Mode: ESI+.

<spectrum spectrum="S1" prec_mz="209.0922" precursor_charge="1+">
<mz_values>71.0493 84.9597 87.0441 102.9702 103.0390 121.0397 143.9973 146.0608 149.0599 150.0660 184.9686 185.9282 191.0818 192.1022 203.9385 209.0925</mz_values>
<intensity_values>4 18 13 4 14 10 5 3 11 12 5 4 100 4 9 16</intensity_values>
<assignment>"" "" "C4H7O2+ (loss of C6H6N2O)" "" "C4H7O3+ (loss of C6H6N2)" "C6H5N2O+ (loss of C4H8O2)" "" "" "C9H9O2+ (loss of CH4N2O)" "" "" "" "C10H11N2O2+ (loss of H2O)" "" "" "C10H13N2O3+ precursor"</assignment>
</spectrum>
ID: Best ion formula, uncertain: C10H13N2O3+. (p = 0.56). RT 31 s.

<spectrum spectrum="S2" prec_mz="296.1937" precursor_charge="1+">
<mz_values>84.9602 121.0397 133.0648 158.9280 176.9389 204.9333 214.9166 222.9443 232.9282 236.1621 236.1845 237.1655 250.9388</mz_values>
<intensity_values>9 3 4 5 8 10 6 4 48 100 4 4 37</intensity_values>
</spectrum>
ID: Composition C17H27O4+; not identified further. What was isolated is the M+1 isotope of that ion. RT 142 s.

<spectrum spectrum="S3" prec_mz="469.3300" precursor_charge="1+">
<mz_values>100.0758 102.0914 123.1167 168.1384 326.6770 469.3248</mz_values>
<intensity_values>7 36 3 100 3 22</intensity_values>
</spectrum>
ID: Fragments with one fitting formula: 100.0758 C5H10NO+. Tentative formulas, best first: C22H49N2O6S+ (80% of fragment height). RT 114 s.

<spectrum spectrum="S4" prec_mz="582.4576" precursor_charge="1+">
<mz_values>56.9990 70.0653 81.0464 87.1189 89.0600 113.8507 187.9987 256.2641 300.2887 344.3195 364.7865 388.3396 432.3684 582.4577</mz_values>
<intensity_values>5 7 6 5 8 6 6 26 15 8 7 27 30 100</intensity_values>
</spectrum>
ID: Fragments with one fitting formula: 89.0600 C4H9O2+, 70.0653 C4H8N+. Often a marker: 89.0600 (polyethylene glycol unit), 70.0653 (proline immonium); isomers are possible. RT 218 s.

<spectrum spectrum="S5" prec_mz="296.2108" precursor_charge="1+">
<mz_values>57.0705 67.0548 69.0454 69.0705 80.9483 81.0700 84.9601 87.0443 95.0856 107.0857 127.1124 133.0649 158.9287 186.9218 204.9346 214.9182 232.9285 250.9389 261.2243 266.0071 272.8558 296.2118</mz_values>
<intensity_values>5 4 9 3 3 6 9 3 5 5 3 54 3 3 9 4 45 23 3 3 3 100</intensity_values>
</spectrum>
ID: Fragments with one fitting formula: 107.0857 C8H11+, 95.0856 C7H11+, 87.0443 C4H7O2+, 81.0700 C6H9+, 69.0705 C5H9+, 69.0454 C3H5N2+, 67.0548 C5H7+, 57.0705 C4H9+. RT 199 s.

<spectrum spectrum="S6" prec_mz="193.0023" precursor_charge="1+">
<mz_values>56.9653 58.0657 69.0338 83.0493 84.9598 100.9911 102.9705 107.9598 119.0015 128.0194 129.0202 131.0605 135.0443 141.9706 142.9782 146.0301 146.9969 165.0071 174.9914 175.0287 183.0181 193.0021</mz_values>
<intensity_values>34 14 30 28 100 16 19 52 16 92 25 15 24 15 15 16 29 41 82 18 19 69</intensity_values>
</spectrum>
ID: Likely calcium adduct ion: CaC4H9O6+. A better scan would help confirm this. (p = 0.95). RT 22 s.

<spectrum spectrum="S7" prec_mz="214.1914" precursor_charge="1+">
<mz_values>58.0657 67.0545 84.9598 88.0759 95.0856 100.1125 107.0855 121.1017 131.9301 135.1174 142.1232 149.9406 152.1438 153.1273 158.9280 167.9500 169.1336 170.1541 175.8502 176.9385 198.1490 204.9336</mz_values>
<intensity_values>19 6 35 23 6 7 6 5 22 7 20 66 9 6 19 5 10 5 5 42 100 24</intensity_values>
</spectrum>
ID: Best ion formula, uncertain: C11H24N3O+. This ion alone may not settle the call. Some main peaks are unassigned, so the spectrum may be mixed. RT 128 s.

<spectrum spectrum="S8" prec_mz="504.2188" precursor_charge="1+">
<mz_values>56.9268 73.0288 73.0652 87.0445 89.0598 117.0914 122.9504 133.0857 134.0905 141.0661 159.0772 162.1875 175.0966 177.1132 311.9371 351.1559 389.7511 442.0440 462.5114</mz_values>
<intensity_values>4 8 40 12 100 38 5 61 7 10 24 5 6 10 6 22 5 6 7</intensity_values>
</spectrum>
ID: Fragments with one fitting formula: 141.0661 C6H9N2O2+, 117.0914 C6H13O2+, 89.0598 C4H9O2+, 87.0445 C4H7O2+, 73.0652 C4H9O+, 73.0288 C3H5O2+. Often a marker: 89.0598 (polyethylene glycol unit); isomers are possible. Tentative formulas, best first: C21H34N3O11+ (74% of fragment height). RT 163 s.

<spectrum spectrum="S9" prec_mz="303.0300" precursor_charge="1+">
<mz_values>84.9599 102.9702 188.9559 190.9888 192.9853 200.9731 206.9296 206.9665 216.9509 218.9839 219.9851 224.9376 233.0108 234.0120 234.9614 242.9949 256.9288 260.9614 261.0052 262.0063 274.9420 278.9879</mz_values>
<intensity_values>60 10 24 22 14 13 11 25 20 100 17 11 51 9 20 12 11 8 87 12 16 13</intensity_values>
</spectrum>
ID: Best ion formula, uncertain: C12H13Cl2N2O3+. RT 17 s.

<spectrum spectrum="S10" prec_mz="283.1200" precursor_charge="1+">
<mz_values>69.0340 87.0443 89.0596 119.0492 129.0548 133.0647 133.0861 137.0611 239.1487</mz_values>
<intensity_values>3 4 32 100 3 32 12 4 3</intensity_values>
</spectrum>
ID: Tentative formulas, best first: C11H23O6S+ (86% of fragment height). Top candidate: [M+H]+ of C11H22O6S. If C11H23O6S+: peaks explained: 133.0861 C6H13O3+, 133.0647 C9H9O+, 119.0492 C8H7O+, 89.0596 C4H9O2+. RT 201 s.

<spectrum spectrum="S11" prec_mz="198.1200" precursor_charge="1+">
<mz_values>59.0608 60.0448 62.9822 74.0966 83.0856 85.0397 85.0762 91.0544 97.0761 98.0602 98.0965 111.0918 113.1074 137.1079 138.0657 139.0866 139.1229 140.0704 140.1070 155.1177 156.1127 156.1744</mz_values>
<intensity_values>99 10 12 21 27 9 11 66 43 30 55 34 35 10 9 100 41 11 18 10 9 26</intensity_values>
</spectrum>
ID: Fragments with one fitting formula: 156.1127 C7H14N3O+, 139.1229 C8H15N2+, 138.0657 C6H8N3O+, 137.1079 C8H13N2+, 113.1074 C6H13N2+, 98.0965 C6H12N+, 85.0762 C4H9N2+, 74.0966 C4H12N+, 60.0448 C2H6NO+, 59.0608 C2H7N2+. RT 491 s.

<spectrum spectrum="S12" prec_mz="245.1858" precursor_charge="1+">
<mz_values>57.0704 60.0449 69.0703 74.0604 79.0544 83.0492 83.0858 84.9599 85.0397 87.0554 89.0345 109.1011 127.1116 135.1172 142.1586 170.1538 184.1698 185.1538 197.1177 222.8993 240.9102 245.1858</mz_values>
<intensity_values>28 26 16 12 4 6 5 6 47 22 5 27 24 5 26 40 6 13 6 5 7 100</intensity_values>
<assignment>"C4H9+ (loss of C8H16N2O3)" "C2H6NO+ (loss of C10H19NO2)" "C5H9+ (loss of C7H16N2O3)" "C3H8NO+ (loss of C9H17NO2)" "C6H7+ (loss of C6H18N2O3)" "C5H7O+ (loss of C7H18N2O2)" "C6H11+ (loss of C6H14N2O3)" "" "C3H5N2O+ (loss of C9H20O2)" "C3H7N2O+ (loss of C9H18O2)" "C2H5N2O2+ (loss of C10H20O)" "C8H13+ (loss of C4H12N2O3)" "C8H15O+ (loss of C4H10N2O2)" "C10H15+ (loss of C2H10N2O3)" "C9H20N+ (loss of C3H5NO3)" "C10H20NO+ (loss of C2H5NO2)" "C11H22NO+ (loss of CH3NO2)" "C11H21O2+ (loss of CH4N2O)" "" "" "" "C12H25N2O3+ precursor"</assignment>
</spectrum>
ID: Best ion formula, uncertain: C12H25N2O3+. (p = 0.65). RT 168 s.

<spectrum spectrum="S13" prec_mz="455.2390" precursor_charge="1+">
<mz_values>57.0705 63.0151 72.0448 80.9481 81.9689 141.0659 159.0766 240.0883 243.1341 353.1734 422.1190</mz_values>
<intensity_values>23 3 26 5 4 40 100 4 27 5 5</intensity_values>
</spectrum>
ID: Fragments with one fitting formula: 159.0766 C6H11N2O3+, 141.0659 C6H9N2O2+, 72.0448 C3H6NO+, 57.0705 C4H9+. Tentative formulas, best first: C22H35N2O8+ (76% of fragment height). RT 218 s.

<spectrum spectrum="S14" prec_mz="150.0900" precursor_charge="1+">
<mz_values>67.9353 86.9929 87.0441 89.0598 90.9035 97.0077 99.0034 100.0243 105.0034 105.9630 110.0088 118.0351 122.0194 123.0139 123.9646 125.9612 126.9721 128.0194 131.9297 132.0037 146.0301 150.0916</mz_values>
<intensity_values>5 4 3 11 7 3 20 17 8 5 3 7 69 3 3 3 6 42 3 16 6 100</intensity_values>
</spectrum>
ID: Best ion formula, uncertain: C9H12NO+. Some main peaks are unassigned, so the spectrum may be mixed. RT 28 s.

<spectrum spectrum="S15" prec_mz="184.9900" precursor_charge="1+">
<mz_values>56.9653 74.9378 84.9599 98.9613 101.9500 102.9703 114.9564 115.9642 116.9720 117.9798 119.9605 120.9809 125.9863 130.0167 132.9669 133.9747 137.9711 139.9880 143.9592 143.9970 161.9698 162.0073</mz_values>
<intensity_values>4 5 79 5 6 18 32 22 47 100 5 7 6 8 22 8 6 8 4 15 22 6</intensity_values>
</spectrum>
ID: Likely inorganic or metal-containing ion. (p = 0.80). RT 19 s.

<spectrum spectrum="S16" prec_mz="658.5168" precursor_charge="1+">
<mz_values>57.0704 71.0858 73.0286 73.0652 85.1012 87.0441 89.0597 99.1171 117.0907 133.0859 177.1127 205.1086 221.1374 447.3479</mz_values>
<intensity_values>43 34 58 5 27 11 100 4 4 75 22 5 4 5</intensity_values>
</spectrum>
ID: Fragments with one fitting formula: 89.0597 C4H9O2+, 87.0441 C4H7O2+, 85.1012 C6H13+, 73.0286 C3H5O2+, 71.0858 C5H11+, 57.0704 C4H9+. Often a marker: 89.0597 (polyethylene glycol unit); isomers are possible. RT 297 s.

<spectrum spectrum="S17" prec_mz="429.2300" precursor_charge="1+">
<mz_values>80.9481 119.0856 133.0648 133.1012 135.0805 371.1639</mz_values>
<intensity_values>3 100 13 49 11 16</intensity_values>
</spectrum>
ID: Fragments with one fitting formula: 133.1012 C10H13+, 119.0856 C9H11+. Tentative formulas, best first: C25H34ClN2O2+ (90% of fragment height). RT 247 s.

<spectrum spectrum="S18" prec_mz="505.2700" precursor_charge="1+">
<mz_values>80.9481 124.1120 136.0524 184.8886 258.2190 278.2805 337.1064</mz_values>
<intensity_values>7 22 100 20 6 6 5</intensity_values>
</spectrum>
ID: Fragments with one fitting formula: 124.1120 C8H14N+. Tentative formulas, best first: C30H37N2O5+ (67% of fragment height). RT 318 s.

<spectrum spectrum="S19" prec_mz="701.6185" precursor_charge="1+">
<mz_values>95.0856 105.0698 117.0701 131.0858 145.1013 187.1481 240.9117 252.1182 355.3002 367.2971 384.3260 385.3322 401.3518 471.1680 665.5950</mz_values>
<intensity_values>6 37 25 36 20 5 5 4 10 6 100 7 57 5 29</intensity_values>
<assignment>"C7H11+" "C8H9+" "C9H9+" "C10H11+" "C11H13+" "C14H19+" "" "" "C25H39O+" "C21H39N2O3+" "C26H42NO+" "" "C26H45N2O+" "" "C44H77N2O2+ (loss of 2 H2O)"</assignment>
</spectrum>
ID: [M+H]+ of C44H80N2O4; a weak lead is CCCCCCC(O)CCCCCCCCCCC(=O)NCc1cccc(CNC(=O)CCCCCCCCCCC(O)CCCCCC)c1 or something close to it. (p = 0.53). RT 359 s.
Candidates for C44H80N2O4 [M+H]+, with the chance of each: CCCCCCC(O)CCCCCCCCCCC(=O)NCc1cccc(CNC(=O)CCCCCCCCCCC(O)CCCCCC)c1 (0.53); not listed (0.47)

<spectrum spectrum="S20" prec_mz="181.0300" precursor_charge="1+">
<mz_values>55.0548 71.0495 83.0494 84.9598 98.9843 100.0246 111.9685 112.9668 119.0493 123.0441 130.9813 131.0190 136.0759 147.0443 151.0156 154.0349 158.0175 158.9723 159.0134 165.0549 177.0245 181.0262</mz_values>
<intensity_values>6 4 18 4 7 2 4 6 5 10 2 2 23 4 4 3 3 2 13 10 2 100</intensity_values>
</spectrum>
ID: Losses from the precursor: C5H8 to 112.9668. Fragments with one fitting formula: 83.0494 C5H7O+. RT 21 s.

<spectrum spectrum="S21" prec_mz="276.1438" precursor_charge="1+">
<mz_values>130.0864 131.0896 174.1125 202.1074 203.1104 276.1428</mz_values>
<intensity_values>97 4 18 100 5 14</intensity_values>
<assignment>"C6H12NO2+ (loss of C6H10O4)" "" "C8H16NO3+ (loss of C4H6O3)" "C9H16NO4+ (loss of C3H6O2)" "" "C12H22NO6+ precursor"</assignment>
</spectrum>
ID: Best ion formula, uncertain: C12H22NO6+. (p = 0.73). RT 189 s.
Candidates for C12H21NO6 [M+H]+, with the chance of each: methyl 3-[bis(3-methoxy-3-oxopropyl)amino]propanoate, COC(=O)CCN(CCC(=O)OC)CCC(=O)OC (0.14); not listed (0.86)

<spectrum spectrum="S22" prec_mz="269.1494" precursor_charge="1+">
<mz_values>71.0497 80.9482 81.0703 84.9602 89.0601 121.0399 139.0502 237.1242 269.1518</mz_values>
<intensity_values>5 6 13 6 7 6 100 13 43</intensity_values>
<assignment>"C4H7O+ (loss of C9H14N2O3)" "" "C6H9+ (loss of C7H12N2O4)" "" "C4H9O2+ (loss of C9H12N2O2)" "C6H5N2O+ (loss of C7H16O3)" "C6H7N2O2+ (loss of C7H14O2)" "C12H17N2O3+ (loss of CH4O)" "C13H21N2O4+ precursor"</assignment>
</spectrum>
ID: Ion C13H21N2O4+, likely [M+H]+ of C13H20N2O4; structure open. (p = 0.73). RT 97 s.

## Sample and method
Source given for the study: environmental samples
Acquired on: Q Exactive
Preparation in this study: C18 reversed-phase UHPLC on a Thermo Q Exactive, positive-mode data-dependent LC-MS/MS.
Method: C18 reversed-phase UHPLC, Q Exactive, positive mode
Data set: EMP 500 Metabolomics
Accession: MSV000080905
